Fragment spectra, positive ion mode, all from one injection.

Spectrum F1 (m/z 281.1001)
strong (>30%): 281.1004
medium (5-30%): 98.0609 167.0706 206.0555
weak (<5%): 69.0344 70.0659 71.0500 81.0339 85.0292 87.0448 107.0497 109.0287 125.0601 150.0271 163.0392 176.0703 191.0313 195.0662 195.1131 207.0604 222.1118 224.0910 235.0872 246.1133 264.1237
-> C12H18NaO6+; most likely C12H18O6 as [M+Na]+. No structure assigned. A better scan would help confirm this. It comes off at 5.2 min.
Peaks:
281.1004 C12H18NaO6+ (precursor)
206.0555 C9H11NaO4+•
195.0662 C10H11O4+
167.0706 C9H11O3+
163.0392 C9H7O3+
125.0601 C7H9O2+
109.0287 C6H5O2+
107.0497 C7H7O+
87.0448 C4H7O2+
85.0292 C4H5O2+
81.0339 C5H5O+
71.0500 C4H7O+
Possible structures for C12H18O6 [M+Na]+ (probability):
0.18 3-[4-(hydroxymethyl)-2,6-dimethoxyphenoxy]propane-1,2-diol, COc1cc(CO)cc(OC)c1OCC(O)CO
0.11 3-(3,4,5-trimethoxyphenoxy)propane-1,2-diol, COc1cc(OCC(O)CO)cc(OC)c1OC
0.06 COc1cc(CO)cc(OC)c1OC(CO)CO (in silico)
0.65 something else

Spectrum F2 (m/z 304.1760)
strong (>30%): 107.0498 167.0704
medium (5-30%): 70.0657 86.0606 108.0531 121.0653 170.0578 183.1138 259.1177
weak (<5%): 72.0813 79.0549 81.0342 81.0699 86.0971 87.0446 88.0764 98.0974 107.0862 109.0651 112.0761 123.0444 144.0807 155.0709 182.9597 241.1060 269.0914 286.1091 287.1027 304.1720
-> Tentative composition C14H26NO6+. It comes off at 5.2 min.
Peaks:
167.0704 C9H11O3+
121.0653 C8H9O+
109.0651 C7H9O+
107.0862 C8H11+
107.0498 C7H7O+
86.0606 C4H8NO+
81.0342 C5H5O+
70.0657 C4H8N+

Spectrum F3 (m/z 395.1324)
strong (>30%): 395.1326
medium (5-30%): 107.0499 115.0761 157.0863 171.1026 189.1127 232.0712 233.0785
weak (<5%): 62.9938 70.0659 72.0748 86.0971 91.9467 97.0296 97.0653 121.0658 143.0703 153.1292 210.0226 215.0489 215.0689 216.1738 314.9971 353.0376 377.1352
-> Tentative composition C15H19N6O7+. This ion alone may not settle the call. It comes off at 5.2 min.
Peaks:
395.1326 C15H19N6O7+ (precursor)
215.0689 C9H7N6O+
171.1026 C9H15O3+
157.0863 C8H13O3+
143.0703 C7H11O3+
121.0658 C8H9O+
115.0761 C6H11O2+
107.0499 C7H7O+
97.0653 C6H9O+
97.0296 C5H5O2+
86.0971 C5H12N+
70.0659 C4H8N+

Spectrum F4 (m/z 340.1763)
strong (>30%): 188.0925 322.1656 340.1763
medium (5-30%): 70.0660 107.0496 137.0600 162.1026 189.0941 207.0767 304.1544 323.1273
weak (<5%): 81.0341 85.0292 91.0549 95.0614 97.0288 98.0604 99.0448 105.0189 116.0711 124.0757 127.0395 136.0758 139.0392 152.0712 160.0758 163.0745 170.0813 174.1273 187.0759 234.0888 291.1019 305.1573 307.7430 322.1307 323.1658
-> C17H26NO6+; most likely C17H25NO6 as [M+H]+. No structure assigned. It comes off at 5.3 min.
Peaks:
340.1763 C17H26NO6+ (precursor)
188.0925 C8H14NO4+
170.0813 C8H12NO3+
152.0712 C8H10NO2+
139.0392 C7H7O3+
137.0600 C8H9O2+
136.0758 C8H10NO+
107.0496 C7H7O+
99.0448 C5H7O2+
91.0549 C7H7+
85.0292 C4H5O2+
70.0660 C4H8N+

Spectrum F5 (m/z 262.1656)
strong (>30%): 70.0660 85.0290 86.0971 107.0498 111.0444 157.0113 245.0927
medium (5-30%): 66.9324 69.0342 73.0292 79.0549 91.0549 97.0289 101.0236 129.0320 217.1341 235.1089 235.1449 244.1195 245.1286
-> C12H24NO5+; most likely C12H23NO5 as [M+H]+. No structure assigned. A better scan would help confirm this. It comes off at 5.3 min.
Peaks:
111.0444 C6H7O2+
107.0498 C7H7O+
101.0236 C4H5O3+
97.0289 C5H5O2+
91.0549 C7H7+
86.0971 C5H12N+
85.0290 C4H5O2+
79.0549 C6H7+
73.0292 C3H5O2+
70.0660 C4H8N+
69.0342 C4H5O+

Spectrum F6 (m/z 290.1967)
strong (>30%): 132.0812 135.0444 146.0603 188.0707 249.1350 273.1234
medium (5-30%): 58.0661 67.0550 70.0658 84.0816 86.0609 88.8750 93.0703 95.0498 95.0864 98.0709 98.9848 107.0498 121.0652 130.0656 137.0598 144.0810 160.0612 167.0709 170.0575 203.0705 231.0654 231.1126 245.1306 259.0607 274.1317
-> Tentative composition C14H28NO5+. It comes off at 5.3 min.
Peaks:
160.0612 C6H10NO4+
146.0603 C9H8NO+
144.0810 C10H10N+
137.0598 C8H9O2+
135.0444 C8H7O2+
132.0812 C9H10N+
130.0656 C9H8N+
121.0652 C8H9O+
107.0498 C7H7O+
95.0864 C7H11+
95.0498 C6H7O+
93.0703 C7H9+
86.0609 C4H8NO+
84.0816 C5H10N+
70.0658 C4H8N+
67.0550 C5H7+
58.0661 C3H8N+

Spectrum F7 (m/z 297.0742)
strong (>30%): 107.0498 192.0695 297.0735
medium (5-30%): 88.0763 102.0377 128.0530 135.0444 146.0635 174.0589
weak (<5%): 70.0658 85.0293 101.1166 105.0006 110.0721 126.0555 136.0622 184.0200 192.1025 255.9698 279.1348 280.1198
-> The ion is C12H18KO6+. This ion alone may not settle the call. It comes off at 5.3 min.

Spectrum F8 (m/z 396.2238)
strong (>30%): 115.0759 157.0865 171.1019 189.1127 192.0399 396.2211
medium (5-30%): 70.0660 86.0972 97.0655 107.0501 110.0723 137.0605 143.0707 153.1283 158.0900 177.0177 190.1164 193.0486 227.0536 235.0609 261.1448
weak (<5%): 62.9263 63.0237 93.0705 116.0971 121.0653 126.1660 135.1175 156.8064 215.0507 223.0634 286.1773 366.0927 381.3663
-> Small ions: 157.0865 C8H13O3+, 153.1283 C10H17O+, 143.0707 C7H11O3+, 137.0605 C8H9O2+, 115.0759 C6H11O2+, 110.0723 C5H8N3+, 107.0501 C7H7O+, 97.0655 C6H9O+, 86.0972 C5H12N+, 70.0660 C4H8N+. It comes off at 5.3 min.

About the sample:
Species: Cyrtopodium glutiniferum
Acquired on: Q Exactive Plus
Preparation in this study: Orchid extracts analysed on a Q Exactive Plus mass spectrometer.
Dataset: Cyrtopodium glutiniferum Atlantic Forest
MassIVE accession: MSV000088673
